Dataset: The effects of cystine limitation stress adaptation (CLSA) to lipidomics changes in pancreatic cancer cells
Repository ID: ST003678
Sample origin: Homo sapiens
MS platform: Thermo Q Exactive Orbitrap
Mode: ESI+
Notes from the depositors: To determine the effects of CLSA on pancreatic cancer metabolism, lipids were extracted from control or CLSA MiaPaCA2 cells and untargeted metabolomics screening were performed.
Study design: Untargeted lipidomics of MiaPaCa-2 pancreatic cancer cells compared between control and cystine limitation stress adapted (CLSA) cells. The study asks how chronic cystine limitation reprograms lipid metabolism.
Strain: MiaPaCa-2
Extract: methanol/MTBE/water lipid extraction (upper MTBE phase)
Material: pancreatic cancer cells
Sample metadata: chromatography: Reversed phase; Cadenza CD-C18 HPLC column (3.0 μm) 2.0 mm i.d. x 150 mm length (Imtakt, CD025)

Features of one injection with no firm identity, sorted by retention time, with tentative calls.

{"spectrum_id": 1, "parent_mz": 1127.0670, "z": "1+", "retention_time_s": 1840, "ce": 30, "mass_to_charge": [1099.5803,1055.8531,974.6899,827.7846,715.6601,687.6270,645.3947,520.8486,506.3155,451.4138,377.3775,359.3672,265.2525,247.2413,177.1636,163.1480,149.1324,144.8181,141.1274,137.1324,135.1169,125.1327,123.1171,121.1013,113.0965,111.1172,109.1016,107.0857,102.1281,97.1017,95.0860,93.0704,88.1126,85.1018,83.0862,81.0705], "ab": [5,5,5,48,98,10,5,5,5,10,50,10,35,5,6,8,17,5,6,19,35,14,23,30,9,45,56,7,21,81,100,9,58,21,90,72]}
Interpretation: Best ion formula, uncertain: C73H140NO6+. The call may need more than this one scan.
Peaks: m/z 827.7846 C55H103O4+ | m/z 715.6601 C47H87O4+ | m/z 687.6270 C45H83O4+ | m/z 451.4138 C29H55O3+ | m/z 377.3775 C26H49O+ | m/z 359.3672 C26H47+ | m/z 265.2525 C18H33O+ | m/z 247.2413 C18H31+ | m/z 177.1636 C13H21+ | m/z 163.1480 C12H19+ | m/z 149.1324 C11H17+ | m/z 141.1274 C9H17O+ | m/z 137.1324 C10H17+ | m/z 135.1169 C10H15+ | m/z 125.1327 C9H17+ | m/z 123.1171 C9H15+ | m/z 121.1013 C9H13+ | m/z 113.0965 C7H13O+ | m/z 111.1172 C8H15+ | m/z 109.1016 C8H13+ | m/z 107.0857 C8H11+ | m/z 97.1017 C7H13+ | m/z 95.0860 C7H11+ | m/z 93.0704 C7H9+ | m/z 85.1018 C6H13+ | m/z 83.0862 C6H11+ | m/z 81.0705 C6H9+

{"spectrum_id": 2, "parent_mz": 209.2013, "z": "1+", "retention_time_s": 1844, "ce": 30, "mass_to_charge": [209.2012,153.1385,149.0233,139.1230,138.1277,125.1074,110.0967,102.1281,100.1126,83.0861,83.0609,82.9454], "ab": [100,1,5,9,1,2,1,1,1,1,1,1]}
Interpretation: Best ion formula, uncertain: C13H25N2+.
Peaks: m/z 209.2012 precursor | m/z 153.1385 C9H17N2+ (C4H8 lost) | m/z 139.1230 C8H15N2+ (C5H10 lost) | m/z 138.1277 C9H16N+ (C4H9N lost) | m/z 125.1074 C7H13N2+ (C6H12 lost) | m/z 110.0967 C7H12N+ (C6H13N lost) | m/z 102.1281 C6H16N+ (C7H9N lost) | m/z 100.1126 C6H14N+ (C7H11N lost) | m/z 83.0861 C6H11+ (C7H14N2 lost) | m/z 83.0609 C4H7N2+ (C9H18 lost)

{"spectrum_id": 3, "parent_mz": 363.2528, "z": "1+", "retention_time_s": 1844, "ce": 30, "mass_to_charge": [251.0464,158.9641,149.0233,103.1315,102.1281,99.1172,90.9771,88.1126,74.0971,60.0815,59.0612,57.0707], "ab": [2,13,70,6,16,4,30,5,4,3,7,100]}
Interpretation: Low-mass fragments fit 102.1281 C6H16N+, 88.1126 C5H14N+, 59.0612 C2H7N2+, 57.0707 C4H9+.

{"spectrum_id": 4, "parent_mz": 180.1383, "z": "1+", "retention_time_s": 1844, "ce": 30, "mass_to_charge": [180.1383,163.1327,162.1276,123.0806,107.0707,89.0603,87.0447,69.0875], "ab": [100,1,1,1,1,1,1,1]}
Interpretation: Best ion formula, uncertain: C11H18NO+.

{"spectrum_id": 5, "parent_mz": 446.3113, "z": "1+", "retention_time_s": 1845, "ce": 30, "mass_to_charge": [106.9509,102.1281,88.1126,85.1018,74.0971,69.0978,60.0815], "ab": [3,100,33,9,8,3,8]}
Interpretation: Formula candidates: C23H44NO7+ (84% of fragment height). If C23H44NO7+: main product ions: 102.1281 C6H16N+, 88.1126 C5H14N+, 85.1018 C6H13+, 74.0971 C4H12N+, 60.0815 C3H10N+.

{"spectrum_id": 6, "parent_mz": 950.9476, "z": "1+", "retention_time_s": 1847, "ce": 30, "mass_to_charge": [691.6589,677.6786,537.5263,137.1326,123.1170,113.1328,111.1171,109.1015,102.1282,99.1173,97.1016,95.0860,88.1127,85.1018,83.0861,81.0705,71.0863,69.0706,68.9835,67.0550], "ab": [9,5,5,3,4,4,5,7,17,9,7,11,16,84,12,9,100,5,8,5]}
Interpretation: Low-mass fragments fit 109.1015 C8H13+, 102.1282 C6H16N+, 99.1173 C7H15+, 97.1016 C7H13+, 95.0860 C7H11+, 88.1127 C5H14N+, 85.1018 C6H13+, 83.0861 C6H11+, 81.0705 C6H9+, 71.0863 C5H11+.

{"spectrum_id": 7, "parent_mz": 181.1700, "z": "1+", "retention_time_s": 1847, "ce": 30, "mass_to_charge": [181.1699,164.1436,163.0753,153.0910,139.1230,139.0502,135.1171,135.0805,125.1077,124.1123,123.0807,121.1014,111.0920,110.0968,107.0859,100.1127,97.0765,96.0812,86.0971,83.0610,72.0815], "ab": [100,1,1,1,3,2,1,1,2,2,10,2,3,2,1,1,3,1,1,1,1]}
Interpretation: Best ion formula, uncertain: C11H21N2+. The call may need more than this one scan.
Peaks: m/z 181.1699 precursor | m/z 164.1436 C11H18N+ (NH3 lost) | m/z 139.1230 C8H15N2+ (C3H6 lost) | m/z 135.1171 C10H15+ (CH6N2 lost) | m/z 125.1077 C7H13N2+ (C4H8 lost) | m/z 124.1123 C8H14N+ (C3H7N lost) | m/z 121.1014 C9H13+ (C2H8N2 lost) | m/z 111.0920 C6H11N2+ (C5H10 lost) | m/z 110.0968 C7H12N+ (C4H9N lost) | m/z 107.0859 C8H11+ (C3H10N2 lost) | m/z 100.1127 C6H14N+ (C5H7N lost) | m/z 97.0765 C5H9N2+ (C6H12 lost) | m/z 96.0812 C6H10N+ (C5H11N lost) | m/z 86.0971 C5H12N+ (C6H9N lost) | m/z 83.0610 C4H7N2+ (C7H14 lost) | m/z 72.0815 C4H10N+ (C7H11N lost)

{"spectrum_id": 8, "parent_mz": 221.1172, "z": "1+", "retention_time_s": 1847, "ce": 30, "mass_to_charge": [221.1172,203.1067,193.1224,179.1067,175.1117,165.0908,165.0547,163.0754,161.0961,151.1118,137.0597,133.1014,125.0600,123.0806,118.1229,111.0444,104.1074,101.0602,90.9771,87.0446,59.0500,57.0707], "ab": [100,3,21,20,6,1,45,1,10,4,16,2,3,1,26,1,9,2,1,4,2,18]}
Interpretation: Likely formula C13H16O3 ([M+H]+, ion C13H17O3+).
Peaks: m/z 221.1172 precursor | m/z 203.1067 C13H15O2+ (H2O lost) | m/z 193.1224 C12H17O2+ (CO lost) | m/z 179.1067 C11H15O2+ (C2H2O lost) | m/z 175.1117 C12H15O+ (CH2O2 lost) | m/z 165.0547 C9H9O3+ (C4H8 lost) | m/z 161.0961 C11H13O+ (C2H4O2 lost) | m/z 151.1118 C10H15O+ (C3H2O2 lost) | m/z 137.0597 C8H9O2+ (C5H8O lost) | m/z 133.1014 C10H13+ (C3H4O3 lost) | m/z 125.0600 C7H9O2+ (C6H8O lost) | m/z 101.0602 C5H9O2+ (C8H8O lost) | m/z 87.0446 C4H7O2+ (C9H10O lost) | m/z 59.0500 C3H7O+ (C10H10O2 lost) | m/z 57.0707 C4H9+ (C9H8O3 lost)

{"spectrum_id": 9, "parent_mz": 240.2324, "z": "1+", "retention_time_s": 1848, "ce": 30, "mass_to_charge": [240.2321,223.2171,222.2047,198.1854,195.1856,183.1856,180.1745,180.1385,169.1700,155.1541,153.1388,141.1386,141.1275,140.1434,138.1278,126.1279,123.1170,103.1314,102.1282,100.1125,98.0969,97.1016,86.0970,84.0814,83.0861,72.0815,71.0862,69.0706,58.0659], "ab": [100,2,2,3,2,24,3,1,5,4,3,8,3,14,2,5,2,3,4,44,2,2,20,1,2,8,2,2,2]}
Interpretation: Likely formula C15H29NO ([M+H]+, ion C15H30NO+).
Peaks: m/z 240.2321 precursor | m/z 198.1854 C12H24NO+ (C3H6 lost) | m/z 180.1745 C12H22N+ (C3H8O lost) | m/z 141.1275 C9H17O+ (C6H13N lost) | m/z 140.1434 C9H18N+ (C6H12O lost) | m/z 138.1278 C9H16N+ (C6H14O lost) | m/z 126.1279 C8H16N+ (C7H14O lost) | m/z 123.1170 C9H15+ (C6H15NO lost) | m/z 102.1282 C6H16N+ (C9H14O lost) | m/z 100.1125 C6H14N+ (C9H16O lost) | m/z 86.0970 C5H12N+ (C10H18O lost) | m/z 83.0861 C6H11+ (C9H19NO lost) | m/z 72.0815 C4H10N+ (C11H20O lost) | m/z 71.0862 C5H11+ (C10H19NO lost) | m/z 69.0706 C5H9+ (C10H21NO lost) | m/z 58.0659 C3H8N+ (C12H22O lost)

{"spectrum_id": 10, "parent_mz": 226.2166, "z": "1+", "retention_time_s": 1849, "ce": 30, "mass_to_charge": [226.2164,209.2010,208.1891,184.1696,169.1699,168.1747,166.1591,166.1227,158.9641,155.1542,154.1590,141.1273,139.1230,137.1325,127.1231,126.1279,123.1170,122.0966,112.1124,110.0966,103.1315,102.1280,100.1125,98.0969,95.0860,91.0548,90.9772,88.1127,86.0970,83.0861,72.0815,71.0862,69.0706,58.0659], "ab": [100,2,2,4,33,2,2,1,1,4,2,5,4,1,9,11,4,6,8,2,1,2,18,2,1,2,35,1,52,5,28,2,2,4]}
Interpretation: Likely formula C14H27NO ([M+H]+, ion C14H28NO+). The spectrum may be mixed.
Peaks: m/z 226.2164 precursor | m/z 184.1696 C11H22NO+ (C3H6 lost) | m/z 166.1591 C11H20N+ (C3H8O lost) | m/z 141.1273 C9H17O+ (C5H11N lost) | m/z 126.1279 C8H16N+ (C6H12O lost) | m/z 123.1170 C9H15+ (C5H13NO lost) | m/z 122.0966 C8H12N+ (C6H16O lost) | m/z 112.1124 C7H14N+ (C7H14O lost) | m/z 100.1125 C6H14N+ (C8H14O lost) | m/z 86.0970 C5H12N+ (C9H16O lost) | m/z 83.0861 C6H11+ (C8H17NO lost) | m/z 72.0815 C4H10N+ (C10H18O lost) | m/z 71.0862 C5H11+ (C9H17NO lost) | m/z 69.0706 C5H9+ (C9H19NO lost) | m/z 58.0659 C3H8N+ (C11H20O lost)

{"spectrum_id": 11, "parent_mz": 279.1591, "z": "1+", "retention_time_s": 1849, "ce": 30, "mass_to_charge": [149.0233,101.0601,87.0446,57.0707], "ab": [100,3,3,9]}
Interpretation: Likely formula C16H22O4 ([M+H]+, ion C16H23O4+). Likely class: Benzene and substituted derivatives.
Ranked candidates for C16H22O4 [M+H]+: Dibutyl phthalate, CCCCOC(=O)c1ccccc1C(=O)OCCCC (0.30) | Diisobutyl phthalate, CC(C)COC(=O)c1ccccc1C(=O)OCC(C)C (0.11) | other (0.59)
Peaks: m/z 149.0233 C8H5O3+ (C8H18O lost) | m/z 57.0707 C4H9+

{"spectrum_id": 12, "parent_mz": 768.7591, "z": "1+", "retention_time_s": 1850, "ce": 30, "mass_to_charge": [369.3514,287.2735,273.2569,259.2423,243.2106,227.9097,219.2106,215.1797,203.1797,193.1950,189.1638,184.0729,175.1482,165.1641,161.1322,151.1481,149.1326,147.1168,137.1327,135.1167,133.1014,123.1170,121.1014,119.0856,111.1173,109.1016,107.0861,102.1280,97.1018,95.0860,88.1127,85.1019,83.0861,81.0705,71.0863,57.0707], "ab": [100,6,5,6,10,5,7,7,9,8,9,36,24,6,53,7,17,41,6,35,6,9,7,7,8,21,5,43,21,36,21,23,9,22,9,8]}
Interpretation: Low-mass fragments fit 165.1641 C12H21+, 161.1322 C12H17+, 151.1481 C11H19+, 149.1326 C11H17+, 147.1168 C11H15+, 137.1327 C10H17+, 135.1167 C10H15+, 133.1014 C10H13+, 123.1170 C9H15+, 121.1014 C9H13+, 119.0856 C9H11+, 111.1173 C8H15+, 109.1016 C8H13+, 107.0861 C8H11+, 102.1280 C6H16N+, 97.1018 C7H13+, 95.0860 C7H11+, 88.1127 C5H14N+, 85.1019 C6H13+, 83.0861 C6H11+, 81.0705 C6H9+, 71.0863 C5H11+, 57.0707 C4H9+.

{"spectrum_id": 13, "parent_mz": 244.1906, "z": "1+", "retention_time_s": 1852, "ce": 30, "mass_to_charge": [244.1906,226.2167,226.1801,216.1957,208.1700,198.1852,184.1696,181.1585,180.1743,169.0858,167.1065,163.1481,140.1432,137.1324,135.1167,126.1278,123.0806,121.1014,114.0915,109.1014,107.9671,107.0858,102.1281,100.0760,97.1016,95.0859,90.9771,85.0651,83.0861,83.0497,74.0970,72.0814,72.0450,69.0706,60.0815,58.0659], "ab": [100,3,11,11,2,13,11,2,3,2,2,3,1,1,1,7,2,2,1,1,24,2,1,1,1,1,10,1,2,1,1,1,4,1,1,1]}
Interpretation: The ion is C13H26NO3+.
Peaks: m/z 244.1906 precursor | m/z 226.1801 C13H24NO2+ (H2O lost) | m/z 216.1957 C12H26NO2+ (CO lost) | m/z 208.1700 C13H22NO+ (2 H2O lost) | m/z 198.1852 C12H24NO+ (CH2O2 lost) | m/z 184.1696 C11H22NO+ (C2H4O2 lost) | m/z 181.1585 C12H21O+ (CH5NO2 lost) | m/z 180.1743 C12H22N+ (CH2O2 + H2O lost) | m/z 167.1065 C10H15O2+ (C3H11NO lost) | m/z 163.1481 C12H19+ (CH7NO3 lost) | m/z 140.1432 C9H18N+ (C4H8O3 lost) | m/z 137.1324 C10H17+ (C3H9NO3 lost) | m/z 126.1278 C8H16N+ (C5H10O3 lost) | m/z 123.0806 C8H11O+ (C5H15NO2 lost) | m/z 121.1014 C9H13+ (C4H13NO3 lost) | m/z 109.1014 C8H13+ (C5H13NO3 lost) | m/z 107.0858 C8H11+ (C5H15NO3 lost) | m/z 83.0861 C6H11+ (C7H15NO3 lost) | m/z 74.0970 C4H12N+ (C9H14O3 lost) | m/z 72.0450 C3H6NO+ (C10H20O2 lost)

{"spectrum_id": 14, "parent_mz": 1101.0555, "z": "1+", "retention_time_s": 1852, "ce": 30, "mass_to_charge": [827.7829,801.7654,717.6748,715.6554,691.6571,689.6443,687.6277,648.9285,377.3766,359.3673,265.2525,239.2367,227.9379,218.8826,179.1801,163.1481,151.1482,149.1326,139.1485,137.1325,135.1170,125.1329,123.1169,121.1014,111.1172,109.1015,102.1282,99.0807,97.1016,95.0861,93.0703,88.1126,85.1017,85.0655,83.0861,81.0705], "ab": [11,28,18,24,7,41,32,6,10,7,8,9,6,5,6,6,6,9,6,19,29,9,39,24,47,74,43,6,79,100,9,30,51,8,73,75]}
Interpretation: Best ion formula, uncertain: C71H138NO6+.
Peaks: m/z 827.7829 C55H103O4+ | m/z 717.6748 C47H89O4+ | m/z 691.6571 C45H87O4+ | m/z 689.6443 C45H85O4+ | m/z 687.6277 C45H83O4+ | m/z 377.3766 C26H49O+ | m/z 359.3673 C26H47+ | m/z 265.2525 C18H33O+ | m/z 239.2367 C16H31O+ | m/z 179.1801 C13H23+ | m/z 163.1481 C12H19+ | m/z 151.1482 C11H19+ | m/z 149.1326 C11H17+ | m/z 139.1485 C10H19+ | m/z 137.1325 C10H17+ | m/z 135.1170 C10H15+ | m/z 125.1329 C9H17+ | m/z 123.1169 C9H15+ | m/z 121.1014 C9H13+ | m/z 111.1172 C8H15+ | m/z 109.1015 C8H13+ | m/z 99.0807 C6H11O+ | m/z 97.1016 C7H13+ | m/z 95.0861 C7H11+ | m/z 93.0703 C7H9+ | m/z 85.1017 C6H13+ | m/z 85.0655 C5H9O+ | m/z 83.0861 C6H11+ | m/z 81.0705 C6H9+

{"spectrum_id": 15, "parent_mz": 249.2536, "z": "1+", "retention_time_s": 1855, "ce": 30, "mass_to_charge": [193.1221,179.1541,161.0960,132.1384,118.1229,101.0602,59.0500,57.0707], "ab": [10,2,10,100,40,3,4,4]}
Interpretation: Low-mass fragments fit 132.1384 C7H18NO+, 118.1229 C6H16NO+.

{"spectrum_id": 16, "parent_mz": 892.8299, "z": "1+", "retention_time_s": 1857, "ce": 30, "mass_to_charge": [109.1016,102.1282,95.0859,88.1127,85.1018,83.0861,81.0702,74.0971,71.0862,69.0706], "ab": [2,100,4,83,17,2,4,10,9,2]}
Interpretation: Low-mass fragments fit 102.1282 C6H16N+, 88.1127 C5H14N+, 85.1018 C6H13+, 74.0971 C4H12N+, 71.0862 C5H11+.
